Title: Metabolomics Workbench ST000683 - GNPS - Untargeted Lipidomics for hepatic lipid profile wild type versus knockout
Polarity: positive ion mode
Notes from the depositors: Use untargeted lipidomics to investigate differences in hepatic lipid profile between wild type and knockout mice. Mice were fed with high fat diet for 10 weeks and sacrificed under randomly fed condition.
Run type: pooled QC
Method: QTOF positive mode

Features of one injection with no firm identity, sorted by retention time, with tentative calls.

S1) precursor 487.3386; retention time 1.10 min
strong (>30%): 487.337 [C28H48NaO5+ (precursor)]
medium (5-30%): 281.247 [C18H33O2+] 299.256 [C18H35O3+] 416.367 434.361 452.381
weak (<5%): 88.113 119.086 [C9H11+] 135.117 [C10H15+] 141.127 [C9H17O+] 153.128 [C10H17O+] 171.137 245.227 [C18H29+] 263.228 406.367 452.317 469.336 470.344
Call: Tentative composition C28H48NaO5+. Another ion of the same compound would help confirm this. (p = 0.73)

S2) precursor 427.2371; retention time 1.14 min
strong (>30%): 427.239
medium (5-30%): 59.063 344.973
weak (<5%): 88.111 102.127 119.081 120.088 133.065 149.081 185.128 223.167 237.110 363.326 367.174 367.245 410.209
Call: Low-mass fragments fit 119.081 C4H11N2O2+, 102.127 C6H16N+.

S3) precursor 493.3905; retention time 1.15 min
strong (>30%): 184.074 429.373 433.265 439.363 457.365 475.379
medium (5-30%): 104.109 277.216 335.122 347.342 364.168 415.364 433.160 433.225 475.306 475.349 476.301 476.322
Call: Precursor loses H2O to 475.379.

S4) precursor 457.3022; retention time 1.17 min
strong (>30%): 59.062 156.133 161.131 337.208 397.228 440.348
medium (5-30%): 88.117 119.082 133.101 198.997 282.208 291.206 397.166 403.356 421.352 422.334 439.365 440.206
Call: Low-mass fragments fit 133.101 C10H13+.

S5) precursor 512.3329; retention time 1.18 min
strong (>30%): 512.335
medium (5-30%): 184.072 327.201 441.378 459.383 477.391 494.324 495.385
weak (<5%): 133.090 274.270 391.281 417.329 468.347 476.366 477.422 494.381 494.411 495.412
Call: Tentative composition C24H51NO8P+.

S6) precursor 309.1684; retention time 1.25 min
strong (>30%): 133.065 [C9H9O+] 231.102 [C14H15O3+ loss of C3H10O2] 249.112 [C14H17O4+ loss of C3H8O]
medium (5-30%): 59.063 104.107 105.073 112.991 131.085 [C10H11+] 141.089 144.089 159.077 159.118 [C12H15+] 213.074 225.136 267.146 291.261 292.255 309.172 [C17H25O5+ (precursor)]
Call: Tentative composition C17H25O5+. This spectrum alone may not be enough to confirm it. (p = 0.68).
Possible structures for C17H24O5 [M+H]+ (probability): 15-decalonectrin, CC(=O)OC1CC2(C)C3(CO)CCC(C)=CC3OC1C21CO1 (0.12); other (0.88)

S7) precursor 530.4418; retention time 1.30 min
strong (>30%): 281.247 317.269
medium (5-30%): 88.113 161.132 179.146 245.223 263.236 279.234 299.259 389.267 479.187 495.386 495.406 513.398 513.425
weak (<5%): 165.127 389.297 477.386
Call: Tentative formulas, best first: C30H60NO6+ (score 0.69, explains 51%). Under C30H60NO6+: assigned ions: 495.406 C30H55O5+, 317.269 C18H37O4+, 299.259 C18H35O3+, 281.247 C18H33O2+, 263.236 C18H31O+, 165.127 C11H17O+, 161.132 C12H17+.

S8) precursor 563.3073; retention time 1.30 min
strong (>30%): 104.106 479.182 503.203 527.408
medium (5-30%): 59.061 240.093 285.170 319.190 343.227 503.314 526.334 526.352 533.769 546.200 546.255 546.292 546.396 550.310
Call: Low-mass fragments fit 104.106 C5H14NO+, 59.061 C2H7N2+. Possible markers: 104.106 (choline).
